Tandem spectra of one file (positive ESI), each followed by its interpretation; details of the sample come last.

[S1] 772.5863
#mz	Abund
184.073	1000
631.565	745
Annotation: Best ion formula, uncertain: C43H83NO8P+. Likely class: Glycerophospholipids. Estimated probability 0.82. RT 445 s.
Annotated peaks: 631.565 C41H75O4+; 184.073 C5H15NO4P+

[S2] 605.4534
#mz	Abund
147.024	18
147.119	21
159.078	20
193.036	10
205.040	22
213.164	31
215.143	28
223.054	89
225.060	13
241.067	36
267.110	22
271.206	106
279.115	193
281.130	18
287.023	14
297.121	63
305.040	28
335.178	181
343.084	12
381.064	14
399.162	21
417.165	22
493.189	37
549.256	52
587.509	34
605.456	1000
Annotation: Best ion formula, uncertain: C35H66KO5+. This ion alone may not settle the call. RT 447 s.

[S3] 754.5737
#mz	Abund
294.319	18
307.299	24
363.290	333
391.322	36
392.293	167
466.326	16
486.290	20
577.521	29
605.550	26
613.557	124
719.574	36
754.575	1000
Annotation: Tentatively the lipid PE O-38:4 (C43H80NO7P, [M+H]+). Estimated probability 0.59. RT 448 s.
Annotated peaks: 754.575 C43H81NO7P+ (precursor); 613.557 C41H73O3+; 605.550 C39H73O4+; 577.521 C37H69O4+; 391.322 C25H43O3+; 363.290 C23H39O3+; 307.299 C21H39O+

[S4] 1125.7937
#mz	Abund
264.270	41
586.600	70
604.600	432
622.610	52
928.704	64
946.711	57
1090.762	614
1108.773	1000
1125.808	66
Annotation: Likely formula C58H109NO18 ([M+NH4]+, ion C58H113N2O18+). Likely class: Sphingolipids. Estimated probability 0.95. RT 448 s.
Ranked candidates for C58H109NO18 [M+NH4]+: CCCCCCCCCCCCCC=CC(O)C(COC1OC(CO)C(OC2OC(CO)C(OC3OC(CO)C(O)C(O)C3O)C(O)C2O)C(O)C1O)NC(=O)CCCCCCCCCCCCCCCCCCCCC: 0.07; iGb3Cer d18:0/22:1, CCCCCCCCC=CCCCCCCCCCCCC(=O)NC(COC1OC(CO)C(OC2OC(CO)C(O)C(OC3OC(CO)C(O)C(O)C3O)C2O)C(O)C1O)C(O)CCCCCCCCCCCCCCC: 0.06; CCCCCCCCCCCCCC=CC(O)C(COC1OC(COC2OC(CO)C(OC3OC(CO)C(O)C(O)C3O)C(O)C2O)C(O)C(O)C1O)NC(=O)CCCCCCCCCCCCCCCCCCCCC: 0.03; other: 0.84
Annotated peaks: 1125.808 C58H113N2O18+ (precursor); 1108.773 C58H110NO18+ loss of NH3; 1090.762 C58H108NO17+ loss of H2O + NH3; 946.711 C48H100NO16+; 264.270 C18H34N+

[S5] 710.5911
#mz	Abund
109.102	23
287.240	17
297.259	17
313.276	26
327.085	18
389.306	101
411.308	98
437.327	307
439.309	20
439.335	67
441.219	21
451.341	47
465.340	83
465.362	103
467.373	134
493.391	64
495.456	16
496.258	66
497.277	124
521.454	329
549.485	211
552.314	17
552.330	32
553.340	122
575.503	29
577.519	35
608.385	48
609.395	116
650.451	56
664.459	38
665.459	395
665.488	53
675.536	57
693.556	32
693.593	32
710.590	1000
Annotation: Best ion formula, uncertain: C42H80NO7+. This scan alone may not settle the call. RT 450 s.

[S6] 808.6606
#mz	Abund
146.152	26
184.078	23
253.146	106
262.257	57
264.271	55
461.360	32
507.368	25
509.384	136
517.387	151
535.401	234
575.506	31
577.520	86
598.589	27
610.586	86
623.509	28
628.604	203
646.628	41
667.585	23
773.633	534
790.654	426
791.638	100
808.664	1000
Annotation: Best ion formula, uncertain: C48H90NO8+. This scan alone may not settle the call. Estimated probability 0.72. RT 450 s.
Annotated peaks: 808.664 C48H90NO8+ (precursor); 791.638 C48H87O8+ loss of NH3; 790.654 C48H88NO7+ loss of H2O; 773.633 C48H85O7+ loss of H2O + NH3; 667.585 C41H79O6+; 628.604 C42H78NO2+; 577.520 C37H69O4+; 575.506 C37H67O4+; 535.401 C32H55O6+; 509.384 C30H53O6+; 507.368 C30H51O6+; 253.146 C14H21O4+

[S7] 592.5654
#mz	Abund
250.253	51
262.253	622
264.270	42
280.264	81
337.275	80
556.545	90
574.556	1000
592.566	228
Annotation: Tentatively the lipid Cer 38:2;O2 (C38H73NO3, [M+H]+). Estimated probability 0.59. RT 452 s.
Annotated peaks: 592.566 C38H74NO3+ (precursor); 574.556 C38H72NO2+ loss of H2O; 556.545 C38H70NO+ loss of 2 H2O; 337.275 C21H37O3+; 280.264 C18H34NO+; 264.270 C18H34N+; 262.253 C18H32N+; 250.253 C17H32N+

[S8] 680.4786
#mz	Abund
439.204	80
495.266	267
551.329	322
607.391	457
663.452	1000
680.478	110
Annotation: [M+NH4]+ of C42H63O4P, probably Tris(2,4-di-tert-butylphenyl)phosphate, CC(C)(C)c1ccc(OP(=O)(Oc2ccc(C(C)(C)C)cc2C(C)(C)C)Oc2ccc(C(C)(C)C)cc2C(C)(C)C)c(C(C)(C)C)c1. Likely class: Organic phosphoric acids and derivatives. Estimated probability 0.73. RT 452 s.
Ranked candidates for C42H63O4P [M+NH4]+: Tris(2,4-di-tert-butylphenyl)phosphate, CC(C)(C)c1ccc(OP(=O)(Oc2ccc(C(C)(C)C)cc2C(C)(C)C)Oc2ccc(C(C)(C)C)cc2C(C)(C)C)c(C(C)(C)C)c1: 0.73; tris(3,5-ditert-butylphenyl) phosphate, CC(C)(C)c1cc(OP(=O)(Oc2cc(C(C)(C)C)cc(C(C)(C)C)c2)Oc2cc(C(C)(C)C)cc(C(C)(C)C)c2)cc(C(C)(C)C)c1: 0.04; other: 0.23
Annotated peaks: 680.478 C42H67NO4P+ (precursor); 663.452 C42H64O4P+ loss of NH3; 607.391 C38H56O4P+ loss of C4H11N; 551.329 C34H48O4P+; 495.266 C30H40O4P+; 439.204 C26H32O4P+

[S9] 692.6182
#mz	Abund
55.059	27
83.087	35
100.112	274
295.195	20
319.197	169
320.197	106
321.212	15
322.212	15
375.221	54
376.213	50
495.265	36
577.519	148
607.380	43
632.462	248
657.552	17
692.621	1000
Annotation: By mass alone: 100.112 C6H14N+, 83.087 C6H11+. RT 453 s.

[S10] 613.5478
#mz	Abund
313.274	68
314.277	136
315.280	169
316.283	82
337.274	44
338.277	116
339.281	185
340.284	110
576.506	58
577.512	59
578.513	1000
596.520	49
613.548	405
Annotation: Best ion formula, uncertain: C36H73N2O5+. This ion alone may not settle the call. Estimated probability 0.68. RT 454 s.
Annotated peaks: 613.548 C36H73N2O5+ (precursor); 578.513 C36H68NO4+ loss of H2O + NH3; 340.284 C20H38NO3+; 337.274 C21H37O3+; 315.280 C21H35N2+; 313.274 C19H37O3+

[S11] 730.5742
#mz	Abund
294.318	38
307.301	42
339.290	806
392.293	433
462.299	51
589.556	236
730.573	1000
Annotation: Tentatively the lipid PE O-36:2 (C41H80NO7P, [M+H]+). Estimated probability 0.55. RT 455 s.
Annotated peaks: 730.573 C41H81NO7P+ (precursor); 589.556 C39H73O3+; 462.299 C23H45NO6P+; 339.290 C21H39O3+; 307.301 C21H39O+; 294.318 C20H40N+

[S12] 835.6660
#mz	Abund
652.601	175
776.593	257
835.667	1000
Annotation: Likely formula C47H93N2O6P ([M+Na]+, ion C47H93N2NaO6P+). Estimated probability 0.75. RT 457 s.
Annotated peaks: 835.667 C47H93N2NaO6P+ (precursor); 776.593 C44H84NNaO6P+ loss of C3H9N

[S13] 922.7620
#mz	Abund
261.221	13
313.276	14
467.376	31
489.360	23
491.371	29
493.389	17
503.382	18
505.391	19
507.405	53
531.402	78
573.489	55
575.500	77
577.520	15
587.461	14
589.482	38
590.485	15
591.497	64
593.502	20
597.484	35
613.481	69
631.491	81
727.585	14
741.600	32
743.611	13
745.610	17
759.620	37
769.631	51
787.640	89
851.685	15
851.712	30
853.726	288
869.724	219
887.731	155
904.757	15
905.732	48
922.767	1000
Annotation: Best ion formula, uncertain: C55H104NO9+. RT 458 s.

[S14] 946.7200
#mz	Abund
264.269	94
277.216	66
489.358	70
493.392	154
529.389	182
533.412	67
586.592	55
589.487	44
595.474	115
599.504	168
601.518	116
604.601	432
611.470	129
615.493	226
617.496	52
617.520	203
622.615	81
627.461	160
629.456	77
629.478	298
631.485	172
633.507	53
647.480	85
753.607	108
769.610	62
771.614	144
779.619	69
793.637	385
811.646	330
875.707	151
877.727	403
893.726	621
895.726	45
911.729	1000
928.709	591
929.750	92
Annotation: The ion is C52H100NO13+. This scan alone may not settle the call. RT 458 s.

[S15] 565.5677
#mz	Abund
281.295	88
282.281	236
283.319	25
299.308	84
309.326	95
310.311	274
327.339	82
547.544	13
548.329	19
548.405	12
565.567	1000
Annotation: Likely N-[2-(hexadecanoylamino)ethyl]octadecanamide, CCCCCCCCCCCCCCCCCC(=O)NCCNC(=O)CCCCCCCCCCCCCCC or a close isomer (C36H72N2O2, [M+H]+). Likely class: Fatty Acyls. Estimated probability 0.73. RT 459 s.
Ranked candidates for C36H72N2O2 [M+H]+: N-[2-(hexadecanoylamino)ethyl]octadecanamide, CCCCCCCCCCCCCCCCCC(=O)NCCNC(=O)CCCCCCCCCCCCCCC: 0.73; other: 0.27
Annotated peaks: 565.567 C36H73N2O2+ (precursor); 327.339 C20H43N2O+; 310.311 C20H40NO+; 309.326 C20H41N2+; 299.308 C18H39N2O+; 282.281 C18H36NO+; 281.295 C18H37N2+

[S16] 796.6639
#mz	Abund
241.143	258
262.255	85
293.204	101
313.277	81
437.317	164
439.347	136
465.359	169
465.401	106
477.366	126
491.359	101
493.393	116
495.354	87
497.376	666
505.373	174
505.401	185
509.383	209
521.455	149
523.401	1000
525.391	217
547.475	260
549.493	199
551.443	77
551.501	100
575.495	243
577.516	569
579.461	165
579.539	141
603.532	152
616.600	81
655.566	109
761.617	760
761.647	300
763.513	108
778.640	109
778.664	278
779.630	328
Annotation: Tentatively the lipid HexCer 41:2;O2 (C47H89NO8, [M+H]+). RT 460 s.

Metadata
Method: positive ion mode
Run type: pooled QC
Dataset: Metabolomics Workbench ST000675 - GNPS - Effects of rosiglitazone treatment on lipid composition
